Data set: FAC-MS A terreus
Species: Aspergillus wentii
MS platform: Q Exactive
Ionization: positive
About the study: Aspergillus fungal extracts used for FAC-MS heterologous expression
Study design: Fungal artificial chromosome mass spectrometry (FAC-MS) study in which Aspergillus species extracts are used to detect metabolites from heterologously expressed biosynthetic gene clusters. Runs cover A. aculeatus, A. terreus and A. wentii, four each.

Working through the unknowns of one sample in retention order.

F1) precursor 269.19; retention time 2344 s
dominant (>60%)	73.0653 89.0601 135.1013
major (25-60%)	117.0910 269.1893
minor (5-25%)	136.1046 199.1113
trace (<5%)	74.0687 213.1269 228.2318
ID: Possibly a dimer of the ion at 135.1013. Low-mass fragments fit 135.1013 C6H15O3+.

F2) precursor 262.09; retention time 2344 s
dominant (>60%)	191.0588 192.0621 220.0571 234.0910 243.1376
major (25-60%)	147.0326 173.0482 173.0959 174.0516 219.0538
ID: No annotation.

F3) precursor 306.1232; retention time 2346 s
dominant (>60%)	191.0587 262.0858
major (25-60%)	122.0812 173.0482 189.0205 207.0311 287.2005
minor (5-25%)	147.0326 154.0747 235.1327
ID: Low-mass fragments fit 122.0812 C4H12NO3+.

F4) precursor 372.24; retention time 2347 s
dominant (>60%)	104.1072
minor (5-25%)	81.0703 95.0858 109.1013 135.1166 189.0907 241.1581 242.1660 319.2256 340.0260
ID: Low-mass fragments fit 135.1166 C10H15+, 109.1013 C8H13+, 104.1072 C5H14NO+, 95.0858 C7H11+. Often a marker: 104.1072 (choline); isomers are possible.

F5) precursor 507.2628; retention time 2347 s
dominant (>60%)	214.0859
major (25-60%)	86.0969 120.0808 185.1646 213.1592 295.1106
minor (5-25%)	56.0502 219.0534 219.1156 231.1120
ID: Low-mass fragments fit 120.0808 C8H10N+. Often a marker: 120.0808 (phenylalanine immonium); isomers are possible.

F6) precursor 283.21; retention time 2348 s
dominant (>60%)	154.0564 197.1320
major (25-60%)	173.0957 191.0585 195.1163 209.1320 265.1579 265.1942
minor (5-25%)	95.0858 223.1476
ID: Low-mass fragments fit 95.0858 C7H11+.

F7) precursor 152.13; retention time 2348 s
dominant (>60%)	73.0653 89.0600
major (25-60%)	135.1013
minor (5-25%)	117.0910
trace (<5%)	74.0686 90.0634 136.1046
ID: No annotation.

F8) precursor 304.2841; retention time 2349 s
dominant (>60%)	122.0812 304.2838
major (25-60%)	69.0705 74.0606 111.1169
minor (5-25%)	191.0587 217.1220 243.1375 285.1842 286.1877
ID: Low-mass fragments fit 122.0812 C4H12NO3+.

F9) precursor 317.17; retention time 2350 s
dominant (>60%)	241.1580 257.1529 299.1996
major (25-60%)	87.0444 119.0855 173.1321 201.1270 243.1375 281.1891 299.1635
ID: Low-mass fragments fit 173.1321 C13H17+, 119.0855 C9H11+, 87.0444 C4H7O2+.

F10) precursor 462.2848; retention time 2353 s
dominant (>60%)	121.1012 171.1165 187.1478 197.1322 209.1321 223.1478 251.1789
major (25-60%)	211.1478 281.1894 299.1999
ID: Low-mass fragments fit 171.1165 C13H15+, 121.1012 C9H13+.

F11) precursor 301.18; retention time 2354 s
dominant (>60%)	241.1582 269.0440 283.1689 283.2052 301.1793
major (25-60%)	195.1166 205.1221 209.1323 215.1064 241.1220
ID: Probably not a sample metabolite as such: calcium adduct ion, CaC11H30N2O3Na+.

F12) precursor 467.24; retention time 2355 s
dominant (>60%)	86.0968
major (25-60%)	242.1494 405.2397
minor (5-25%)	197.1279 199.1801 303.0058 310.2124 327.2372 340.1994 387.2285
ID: No annotation.

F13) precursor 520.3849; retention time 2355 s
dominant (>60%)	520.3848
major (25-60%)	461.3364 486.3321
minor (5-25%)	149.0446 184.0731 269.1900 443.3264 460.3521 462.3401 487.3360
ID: Low-mass fragments fit 149.0446 C5H9O5+.

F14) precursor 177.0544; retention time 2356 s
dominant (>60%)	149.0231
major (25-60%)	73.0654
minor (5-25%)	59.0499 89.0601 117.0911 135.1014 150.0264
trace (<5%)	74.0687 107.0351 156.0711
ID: Not annotated.

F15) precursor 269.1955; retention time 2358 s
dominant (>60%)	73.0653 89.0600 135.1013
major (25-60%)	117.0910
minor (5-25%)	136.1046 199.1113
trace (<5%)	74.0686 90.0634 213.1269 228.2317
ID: Possibly a dimer of the ion at 135.1013. Low-mass fragments fit 135.1013 C6H15O3+.

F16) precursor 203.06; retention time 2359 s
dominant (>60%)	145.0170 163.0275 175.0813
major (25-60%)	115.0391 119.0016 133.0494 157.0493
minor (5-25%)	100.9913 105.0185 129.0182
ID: Unknown.

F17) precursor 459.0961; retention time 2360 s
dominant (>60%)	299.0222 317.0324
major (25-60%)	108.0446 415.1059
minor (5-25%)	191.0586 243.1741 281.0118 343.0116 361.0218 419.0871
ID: Low-mass fragments fit 108.0446 C6H6NO+.

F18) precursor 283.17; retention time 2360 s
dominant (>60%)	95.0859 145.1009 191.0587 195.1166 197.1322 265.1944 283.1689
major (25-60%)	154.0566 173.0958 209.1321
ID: Low-mass fragments fit 145.1009 C11H13+, 95.0859 C7H11+.

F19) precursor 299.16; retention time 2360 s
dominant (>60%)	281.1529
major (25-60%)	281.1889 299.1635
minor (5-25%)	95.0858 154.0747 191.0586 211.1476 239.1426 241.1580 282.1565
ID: Low-mass fragments fit 95.0858 C7H11+.

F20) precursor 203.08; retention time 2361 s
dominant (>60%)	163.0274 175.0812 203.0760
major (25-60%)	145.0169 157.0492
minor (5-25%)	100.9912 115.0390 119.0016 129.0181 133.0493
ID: Low-mass fragments fit 157.0492 C7H9O4+, 133.0493 C5H9O4+, 129.0181 C5H5O4+.

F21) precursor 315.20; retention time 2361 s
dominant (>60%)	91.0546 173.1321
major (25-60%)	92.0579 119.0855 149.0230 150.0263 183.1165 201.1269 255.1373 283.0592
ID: Low-mass fragments fit 91.0546 C7H7+. Often a marker: 91.0546 (benzyl or tropylium); isomers are possible.

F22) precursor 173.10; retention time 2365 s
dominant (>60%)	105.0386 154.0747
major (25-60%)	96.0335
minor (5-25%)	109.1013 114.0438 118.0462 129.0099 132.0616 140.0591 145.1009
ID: Low-mass fragments fit 109.1013 C8H13+.

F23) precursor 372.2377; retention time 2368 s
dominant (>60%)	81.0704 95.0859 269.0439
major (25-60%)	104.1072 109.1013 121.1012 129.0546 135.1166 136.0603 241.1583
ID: Low-mass fragments fit 135.1166 C10H15+, 129.0546 C6H9O3+, 121.1012 C9H13+, 109.1013 C8H13+, 104.1072 C5H14NO+, 95.0859 C7H11+. Often a marker: 104.1072 (choline); isomers are possible.

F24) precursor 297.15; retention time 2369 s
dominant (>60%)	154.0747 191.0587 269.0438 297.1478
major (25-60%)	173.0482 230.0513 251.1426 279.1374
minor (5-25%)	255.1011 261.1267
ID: Unknown.

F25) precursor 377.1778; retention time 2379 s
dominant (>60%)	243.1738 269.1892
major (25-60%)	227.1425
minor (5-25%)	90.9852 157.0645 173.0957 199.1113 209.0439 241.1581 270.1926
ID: No annotation.

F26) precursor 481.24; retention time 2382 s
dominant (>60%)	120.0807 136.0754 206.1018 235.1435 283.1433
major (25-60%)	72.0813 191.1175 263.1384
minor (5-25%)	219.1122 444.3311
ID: Low-mass fragments fit 136.0754 C8H10NO+, 120.0807 C8H10N+. Often a marker: 136.0754 (tyrosine immonium), 120.0807 (phenylalanine immonium); isomers are possible.

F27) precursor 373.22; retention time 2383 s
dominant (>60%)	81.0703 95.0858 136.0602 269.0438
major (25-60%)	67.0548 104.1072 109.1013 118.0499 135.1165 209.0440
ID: Low-mass fragments fit 135.1165 C10H15+, 118.0499 C4H8NO3+, 109.1013 C8H13+, 104.1072 C5H14NO+, 95.0858 C7H11+. Often a marker: 104.1072 (choline); isomers are possible.

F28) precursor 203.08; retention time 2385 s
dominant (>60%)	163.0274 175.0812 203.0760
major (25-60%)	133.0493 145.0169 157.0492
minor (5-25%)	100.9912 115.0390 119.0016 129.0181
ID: Low-mass fragments fit 157.0492 C7H9O4+, 133.0493 C5H9O4+, 129.0181 C5H5O4+.

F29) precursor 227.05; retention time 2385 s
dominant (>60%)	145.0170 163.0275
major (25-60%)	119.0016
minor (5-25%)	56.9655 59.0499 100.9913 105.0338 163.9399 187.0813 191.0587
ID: No confident match or formula.

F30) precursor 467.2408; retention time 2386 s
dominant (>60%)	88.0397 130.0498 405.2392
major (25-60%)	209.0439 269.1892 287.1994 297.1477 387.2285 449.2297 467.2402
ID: Low-mass fragments fit 130.0498 C5H8NO3+.
